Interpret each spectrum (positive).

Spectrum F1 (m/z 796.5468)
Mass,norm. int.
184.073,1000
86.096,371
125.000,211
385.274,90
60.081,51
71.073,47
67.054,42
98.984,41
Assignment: Likely formula C44H78NO9P ([M+H]+, ion C44H79NO9P+). Likely class: Glycerophospholipids. Estimated probability 0.81. Retention 3.6 min.
Peak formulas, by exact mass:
  m/z 60.081 C3H10N+
  m/z 67.054 C5H7+
  m/z 86.096 C5H12N+
  m/z 98.984 H4O4P+
  m/z 125.000 C2H6O4P+
  m/z 184.073 C5H15NO4P+
  m/z 385.274 C25H37O3+

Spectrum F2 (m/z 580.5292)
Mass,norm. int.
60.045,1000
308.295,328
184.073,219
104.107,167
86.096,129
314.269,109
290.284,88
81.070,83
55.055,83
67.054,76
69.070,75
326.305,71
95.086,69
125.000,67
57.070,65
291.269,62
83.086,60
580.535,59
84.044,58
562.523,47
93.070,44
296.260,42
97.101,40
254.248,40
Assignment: Tentative composition C36H70NO4+. Estimated probability 0.76. Retention 3.6 min.
Peak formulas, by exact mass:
  m/z 55.055 C4H7+
  m/z 57.070 C4H9+
  m/z 60.045 C2H6NO+
  m/z 67.054 C5H7+
  m/z 69.070 C5H9+
  m/z 81.070 C6H9+
  m/z 83.086 C6H11+
  m/z 84.044 C4H6NO+
  m/z 86.096 C5H12N+
  m/z 93.070 C7H9+
  m/z 95.086 C7H11+
  m/z 97.101 C7H13+
  m/z 104.107 C5H14NO+
  m/z 184.073 C9H12O4+•
  m/z 254.248 C16H32NO+
  m/z 290.284 C20H36N+
  m/z 291.269 C20H35O+
  m/z 308.295 C20H38NO+
  m/z 314.269 C18H36NO3+
  m/z 326.305 C20H40NO2+
  m/z 580.535 C36H70NO4+ precursor

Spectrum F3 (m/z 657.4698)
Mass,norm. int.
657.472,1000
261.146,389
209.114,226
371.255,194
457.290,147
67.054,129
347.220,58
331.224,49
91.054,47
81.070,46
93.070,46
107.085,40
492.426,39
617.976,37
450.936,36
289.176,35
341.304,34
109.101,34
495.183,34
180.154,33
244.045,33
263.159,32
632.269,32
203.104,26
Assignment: Tentative composition C38H66NaO7+. This ion alone may not settle the call. Estimated probability 0.71. Retention 3.7 min.
Peak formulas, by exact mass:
  m/z 67.054 C5H7+
  m/z 81.070 C6H9+
  m/z 91.054 C7H7+
  m/z 93.070 C7H9+
  m/z 107.085 C8H11+
  m/z 109.101 C8H13+
  m/z 203.104 C11H16NaO2+
  m/z 261.146 C14H22NaO3+
  m/z 331.224 C19H32NaO3+
  m/z 341.304 C21H41O3+
  m/z 347.220 C19H32NaO4+
  m/z 371.255 C22H36NaO3+
  m/z 657.472 C38H66NaO7+ precursor

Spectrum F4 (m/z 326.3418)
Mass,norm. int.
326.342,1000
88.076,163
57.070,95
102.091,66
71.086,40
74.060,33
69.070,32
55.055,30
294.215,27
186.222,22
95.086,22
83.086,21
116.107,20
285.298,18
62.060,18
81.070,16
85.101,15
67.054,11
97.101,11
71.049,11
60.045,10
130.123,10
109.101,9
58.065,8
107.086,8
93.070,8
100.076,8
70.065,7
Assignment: [M+H]+ of C21H43NO; a weak lead is henicosanamide, CCCCCCCCCCCCCCCCCCCCC(N)=O or something close to it. Likely class: Fatty Acyls. Estimated probability 0.54. Retention 3.6 min.
Possible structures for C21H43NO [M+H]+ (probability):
  henicosanamide, CCCCCCCCCCCCCCCCCCCCC(N)=O (54%)
  none of these (46%)
Peak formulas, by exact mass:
  m/z 55.055 C4H7+
  m/z 57.070 C4H9+
  m/z 58.065 C3H8N+
  m/z 60.045 C2H6NO+
  m/z 62.060 C2H8NO+
  m/z 67.054 C5H7+
  m/z 69.070 C5H9+
  m/z 70.065 C4H8N+
  m/z 71.049 C4H7O+
  m/z 71.086 C5H11+
  m/z 74.060 C3H8NO+
  m/z 81.070 C6H9+
  m/z 83.086 C6H11+
  m/z 85.101 C6H13+
  m/z 88.076 C4H10NO+
  m/z 93.070 C7H9+
  m/z 95.086 C7H11+
  m/z 97.101 C7H13+
  m/z 100.076 C5H10NO+
  m/z 102.091 C5H12NO+
  m/z 107.086 C8H11+
  m/z 109.101 C8H13+
  m/z 116.107 C6H14NO+
  m/z 130.123 C7H16NO+ (loss of C14H28)
  m/z 186.222 C12H28N+ (loss of C9H16O)
  m/z 326.342 C21H44NO+ precursor

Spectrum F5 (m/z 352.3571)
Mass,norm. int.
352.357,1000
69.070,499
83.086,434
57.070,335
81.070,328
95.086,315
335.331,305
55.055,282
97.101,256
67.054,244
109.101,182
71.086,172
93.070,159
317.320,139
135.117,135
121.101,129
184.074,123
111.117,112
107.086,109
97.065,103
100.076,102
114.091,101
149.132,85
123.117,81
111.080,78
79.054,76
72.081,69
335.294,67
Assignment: Likely formula C23H45NO ([M+H]+, ion C23H46NO+). Likely class: Fatty Acyls. Estimated probability 0.93. Retention 3.6 min.
Peak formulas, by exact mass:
  m/z 55.055 C4H7+
  m/z 57.070 C4H9+
  m/z 67.054 C5H7+
  m/z 69.070 C5H9+
  m/z 71.086 C5H11+
  m/z 72.081 C4H10N+
  m/z 79.054 C6H7+
  m/z 81.070 C6H9+
  m/z 83.086 C6H11+
  m/z 93.070 C7H9+
  m/z 95.086 C7H11+
  m/z 97.065 C6H9O+
  m/z 97.101 C7H13+
  m/z 100.076 C5H10NO+
  m/z 107.086 C8H11+
  m/z 109.101 C8H13+
  m/z 111.080 C7H11O+
  m/z 111.117 C8H15+
  m/z 114.091 C6H12NO+
  m/z 121.101 C9H13+
  m/z 123.117 C9H15+
  m/z 135.117 C10H15+
  m/z 149.132 C11H17+
  m/z 317.320 C23H41+ (loss of H2O + NH3)
  m/z 335.331 C23H43O+ (loss of NH3)
  m/z 352.357 C23H46NO+ precursor

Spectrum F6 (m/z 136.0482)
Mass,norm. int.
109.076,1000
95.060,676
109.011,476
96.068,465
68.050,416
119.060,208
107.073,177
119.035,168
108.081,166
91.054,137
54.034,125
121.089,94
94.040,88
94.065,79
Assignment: Ion formula C4H7N3NaO+; adduct and structure open. This ion alone may not settle the call. Retention 3.7 min.

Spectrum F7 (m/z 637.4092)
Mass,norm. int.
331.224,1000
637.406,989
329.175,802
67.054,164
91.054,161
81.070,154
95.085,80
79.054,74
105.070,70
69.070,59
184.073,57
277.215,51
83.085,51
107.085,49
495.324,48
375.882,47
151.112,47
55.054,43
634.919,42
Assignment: Small ions: 105.070 C8H9+, 95.085 C7H11+, 91.054 C7H7+, 83.085 C6H11+, 81.070 C6H9+, 79.054 C6H7+, 69.070 C5H9+, 67.054 C5H7+. Possible markers: 91.054 (benzyl or tropylium). Retention 3.7 min.

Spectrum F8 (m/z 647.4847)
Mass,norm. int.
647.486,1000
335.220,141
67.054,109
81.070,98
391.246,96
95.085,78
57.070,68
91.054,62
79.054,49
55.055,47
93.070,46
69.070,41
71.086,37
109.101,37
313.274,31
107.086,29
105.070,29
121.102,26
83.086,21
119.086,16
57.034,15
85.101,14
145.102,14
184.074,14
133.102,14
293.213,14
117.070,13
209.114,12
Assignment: Tentative composition C37H68NaO7+. Estimated probability 0.56. Retention 3.6 min.
Peak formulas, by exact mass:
  m/z 55.055 C4H7+
  m/z 57.034 C3H5O+
  m/z 57.070 C4H9+
  m/z 67.054 C5H7+
  m/z 69.070 C5H9+
  m/z 71.086 C5H11+
  m/z 79.054 C6H7+
  m/z 81.070 C6H9+
  m/z 83.086 C6H11+
  m/z 85.101 C6H13+
  m/z 91.054 C7H7+
  m/z 93.070 C7H9+
  m/z 95.085 C7H11+
  m/z 105.070 C8H9+
  m/z 107.086 C8H11+
  m/z 109.101 C8H13+
  m/z 117.070 C9H9+
  m/z 119.086 C9H11+
  m/z 121.102 C9H13+
  m/z 133.102 C10H13+
  m/z 145.102 C11H13+
  m/z 209.114 C10H18NaO3+
  m/z 313.274 C19H37O3+
  m/z 335.220 C18H32NaO4+
  m/z 391.246 C21H36NaO5+
  m/z 647.486 C37H68NaO7+ precursor

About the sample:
Organism or sample type: Mus musculus
Acquired on: Q Exactive
Study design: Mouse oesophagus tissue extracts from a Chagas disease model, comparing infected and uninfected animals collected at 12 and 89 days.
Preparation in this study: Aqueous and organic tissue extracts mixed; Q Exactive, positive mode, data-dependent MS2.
Run details: method: Q Exactive, positive mode, ddMS2; extract: aqueous and organic extracts mixed; material: oesophagus tissue
Dataset: Mice GIMap Oesophagus Positive
